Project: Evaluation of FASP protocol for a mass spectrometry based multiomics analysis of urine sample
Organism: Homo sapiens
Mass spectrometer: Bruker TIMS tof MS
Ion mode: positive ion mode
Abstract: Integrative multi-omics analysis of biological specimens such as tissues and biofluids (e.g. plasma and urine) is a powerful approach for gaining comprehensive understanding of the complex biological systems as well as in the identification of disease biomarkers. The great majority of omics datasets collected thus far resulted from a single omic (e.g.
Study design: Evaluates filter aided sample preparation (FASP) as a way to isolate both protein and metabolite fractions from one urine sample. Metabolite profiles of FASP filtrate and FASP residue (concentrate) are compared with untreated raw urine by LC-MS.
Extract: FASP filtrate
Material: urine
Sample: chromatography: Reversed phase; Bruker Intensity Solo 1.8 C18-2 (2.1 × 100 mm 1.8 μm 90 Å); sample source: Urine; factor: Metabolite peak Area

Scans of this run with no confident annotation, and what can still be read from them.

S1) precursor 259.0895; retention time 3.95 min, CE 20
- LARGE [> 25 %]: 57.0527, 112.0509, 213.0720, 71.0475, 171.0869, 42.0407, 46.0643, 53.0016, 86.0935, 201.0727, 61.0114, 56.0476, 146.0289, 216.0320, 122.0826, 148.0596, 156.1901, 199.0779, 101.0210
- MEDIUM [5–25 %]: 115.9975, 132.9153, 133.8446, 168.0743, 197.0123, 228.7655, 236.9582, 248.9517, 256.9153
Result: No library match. No confident formula. By mass alone: 56.0476 C3H6N+, 46.0643 C2H8N+.

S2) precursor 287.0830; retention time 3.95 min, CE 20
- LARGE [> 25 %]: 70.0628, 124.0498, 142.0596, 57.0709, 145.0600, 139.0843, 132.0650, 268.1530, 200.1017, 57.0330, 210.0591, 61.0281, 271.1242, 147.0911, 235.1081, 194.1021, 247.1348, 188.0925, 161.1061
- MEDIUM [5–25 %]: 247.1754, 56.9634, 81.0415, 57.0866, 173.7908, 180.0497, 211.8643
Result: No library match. No confident formula. By mass alone: 61.0281 C2H5O2+, 57.0709 C4H9+, 57.0330 C3H5O+.

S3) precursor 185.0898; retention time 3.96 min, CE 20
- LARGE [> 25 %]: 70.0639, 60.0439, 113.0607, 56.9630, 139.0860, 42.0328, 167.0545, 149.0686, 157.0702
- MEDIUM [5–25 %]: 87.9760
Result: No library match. Tentative formulas, best first: C8H13N2O3+ 0.77. If right, neutral C8H12N2O3, [M+H]+. Under C8H13N2O3+: fragment formulas: 149.0686 C8H9N2O+, 139.0860 C7H11N2O+, 113.0607 C6H9O2+, 70.0639 C4H8N+, 60.0439 C2H6NO+, 42.0328 C2H4N+. Neutral losses: 2 H2O to 149.0686, CH2O2 to 139.0860.

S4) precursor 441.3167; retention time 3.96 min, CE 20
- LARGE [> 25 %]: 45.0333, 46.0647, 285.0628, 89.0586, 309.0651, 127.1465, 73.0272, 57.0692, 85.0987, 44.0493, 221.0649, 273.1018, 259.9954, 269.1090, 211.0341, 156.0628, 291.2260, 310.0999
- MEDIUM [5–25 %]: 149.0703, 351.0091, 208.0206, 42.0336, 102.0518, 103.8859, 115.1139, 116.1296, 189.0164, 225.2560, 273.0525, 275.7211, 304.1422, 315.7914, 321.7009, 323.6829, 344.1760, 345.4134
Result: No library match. No confident formula. By mass alone: 127.1465 C9H19+, 89.0586 C4H9O2+, 73.0272 C3H5O2+, 57.0692 C4H9+, 46.0647 C2H8N+, 45.0333 C2H5O+, 44.0493 C2H6N+, 42.0336 C2H4N+. The spectrum may be mixed.

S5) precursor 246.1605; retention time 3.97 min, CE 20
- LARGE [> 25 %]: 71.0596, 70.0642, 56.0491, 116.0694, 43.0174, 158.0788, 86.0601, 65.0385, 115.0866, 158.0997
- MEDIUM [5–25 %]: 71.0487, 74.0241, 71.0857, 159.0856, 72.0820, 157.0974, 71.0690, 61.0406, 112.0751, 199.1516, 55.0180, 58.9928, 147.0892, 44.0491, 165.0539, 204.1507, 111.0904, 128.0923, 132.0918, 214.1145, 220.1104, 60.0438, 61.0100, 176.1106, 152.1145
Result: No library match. No confident formula. Neutral losses: C2H2O to 204.1507. By mass alone: 115.0866 C5H11N2O+, 86.0601 C4H8NO+, 72.0820 C4H10N+, 71.0857 C5H11+, 71.0596 C3H7N2+, 70.0642 C4H8N+, 60.0438 C2H6NO+, 56.0491 C3H6N+, 55.0180 C3H3O+, 44.0491 C2H6N+, 43.0174 C2H3O+.

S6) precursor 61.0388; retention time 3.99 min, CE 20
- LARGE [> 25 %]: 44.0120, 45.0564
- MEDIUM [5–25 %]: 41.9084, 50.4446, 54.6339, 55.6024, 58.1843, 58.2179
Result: Best ion formula, uncertain: CH5N2O+. Much of the strong signal is not assigned to this ion.

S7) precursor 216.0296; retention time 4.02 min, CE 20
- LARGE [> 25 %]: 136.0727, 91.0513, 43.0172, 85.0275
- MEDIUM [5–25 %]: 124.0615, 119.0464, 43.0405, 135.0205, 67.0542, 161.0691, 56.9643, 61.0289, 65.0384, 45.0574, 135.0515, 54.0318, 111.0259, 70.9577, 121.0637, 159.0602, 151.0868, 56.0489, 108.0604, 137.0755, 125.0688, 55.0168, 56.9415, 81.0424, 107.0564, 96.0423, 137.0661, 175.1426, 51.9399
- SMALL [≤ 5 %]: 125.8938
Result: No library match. No confident formula. Neutral losses: SO3 to 136.0727. By mass alone: 61.0289 C2H5O2+, 56.0489 C3H6N+, 55.0168 C3H3O+, 54.0318 C3H4N+, 43.0172 C2H3O+.

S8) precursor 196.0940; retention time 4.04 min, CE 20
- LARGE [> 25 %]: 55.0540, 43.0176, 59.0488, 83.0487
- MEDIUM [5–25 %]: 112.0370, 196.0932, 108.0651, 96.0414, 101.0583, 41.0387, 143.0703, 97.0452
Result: The ion is C10H14NO3+. A better scan would help confirm this. (p = 0.91).
Peak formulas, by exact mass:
  41.0387: C3H5+ (C7H9NO3 lost)
  43.0176: C2H3O+ (C8H11NO2 lost)
  55.0540: C4H7+ (C6H7NO3 lost)
  59.0488: C3H7O+ (C7H7NO2 lost)
  83.0487: C5H7O+ (C5H7NO2 lost)
  101.0583: C5H9O2+ (C5H5NO lost)
  108.0651: C3H10NO3+ (C7H4 lost)
  112.0370: C5H6NO2+ (C5H8O lost)
  143.0703: C7H11O3+ (C3H3N lost)

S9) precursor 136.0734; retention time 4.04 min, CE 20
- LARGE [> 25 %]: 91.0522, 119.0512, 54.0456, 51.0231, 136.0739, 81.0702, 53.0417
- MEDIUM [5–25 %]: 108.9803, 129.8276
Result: Best ion formula, uncertain: C8H10NO+. A better scan would help confirm this. (p = 0.89).
Peak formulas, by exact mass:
  51.0231: C4H3+ (C4H7NO lost)
  81.0702: C6H9+ (C2HNO lost)
  91.0522: C7H7+ (CH3NO lost)
  136.0739: precursor

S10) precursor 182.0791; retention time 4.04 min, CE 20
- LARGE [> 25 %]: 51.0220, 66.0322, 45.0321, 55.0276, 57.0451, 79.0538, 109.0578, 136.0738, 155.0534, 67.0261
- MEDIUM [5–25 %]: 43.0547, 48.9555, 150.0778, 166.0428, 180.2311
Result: Best ion formula, uncertain: C9H12NO3+. A better scan would help confirm this. (p = 0.77).
Peak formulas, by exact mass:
  43.0547: C3H7+ (C6H5NO3 lost)
  45.0321: C2H5O+ (C7H7NO2 lost)
  51.0220: C4H3+ (C5H9NO3 lost)
  66.0322: C4H4N+ (C5H8O3 lost)
  79.0538: C6H7+ (C3H5NO3 lost)
  136.0738: C8H10NO+ (CH2O2 lost)

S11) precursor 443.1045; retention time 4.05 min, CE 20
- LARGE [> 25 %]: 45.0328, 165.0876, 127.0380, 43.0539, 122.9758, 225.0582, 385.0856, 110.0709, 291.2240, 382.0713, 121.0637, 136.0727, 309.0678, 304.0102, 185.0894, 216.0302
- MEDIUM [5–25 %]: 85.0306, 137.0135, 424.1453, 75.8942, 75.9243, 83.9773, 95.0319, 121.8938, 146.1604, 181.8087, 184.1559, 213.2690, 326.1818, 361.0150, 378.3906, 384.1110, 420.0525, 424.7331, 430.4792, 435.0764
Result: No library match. No confident formula. By mass alone: 45.0328 C2H5O+, 43.0539 C3H7+.

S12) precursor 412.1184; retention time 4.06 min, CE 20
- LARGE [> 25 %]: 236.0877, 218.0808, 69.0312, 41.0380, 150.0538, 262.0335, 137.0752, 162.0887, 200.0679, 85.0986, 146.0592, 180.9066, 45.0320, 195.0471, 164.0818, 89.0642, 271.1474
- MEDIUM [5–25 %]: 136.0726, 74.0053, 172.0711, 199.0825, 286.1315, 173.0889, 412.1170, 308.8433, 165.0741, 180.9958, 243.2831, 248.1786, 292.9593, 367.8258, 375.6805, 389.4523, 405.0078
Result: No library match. No confident formula. Neutral losses: C6H8O6 to 236.0877. By mass alone: 45.0320 C2H5O+, 41.0380 C3H5+.

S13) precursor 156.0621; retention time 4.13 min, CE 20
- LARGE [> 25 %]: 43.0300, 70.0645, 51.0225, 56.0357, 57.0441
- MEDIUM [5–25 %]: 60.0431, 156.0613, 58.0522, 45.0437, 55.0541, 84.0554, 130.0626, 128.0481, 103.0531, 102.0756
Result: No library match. No confident formula. By mass alone: 70.0645 C4H8N+, 60.0431 C2H6NO+, 55.0541 C4H7+.

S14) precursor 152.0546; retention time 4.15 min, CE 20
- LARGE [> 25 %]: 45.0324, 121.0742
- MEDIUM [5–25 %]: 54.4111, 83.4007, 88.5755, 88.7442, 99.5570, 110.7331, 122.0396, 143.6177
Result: Best ion formula, uncertain: C5H6N5O+. A better scan would help confirm this.

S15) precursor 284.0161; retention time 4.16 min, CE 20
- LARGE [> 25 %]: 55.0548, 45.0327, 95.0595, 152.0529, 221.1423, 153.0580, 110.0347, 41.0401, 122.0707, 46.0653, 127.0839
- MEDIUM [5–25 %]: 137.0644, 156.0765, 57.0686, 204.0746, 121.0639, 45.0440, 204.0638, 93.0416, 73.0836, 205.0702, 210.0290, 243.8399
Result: Tentatively tyrosine O-sulfate, NC(Cc1ccc(OS(=O)(=O)O)cc1)C(=O)O (C9H11NO6S, [M+Na]+). Class: Carboxylic acids and derivatives. Another ion of the same compound would help confirm this. (p = 0.68).
Peak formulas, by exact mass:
  41.0401: C3H5+
  45.0327: C2H5O+
  46.0653: C2H8N+
  55.0548: C4H7+
  57.0686: C4H9+
  121.0639: C8H9O+ (CH2NNaO5S lost)
  204.0638: C9H11NNaO3+ (SO3 lost)

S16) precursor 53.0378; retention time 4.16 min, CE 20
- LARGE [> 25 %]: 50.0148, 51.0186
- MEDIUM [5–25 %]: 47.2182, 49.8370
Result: The ion is C4H5+. Possibly formed in the source.
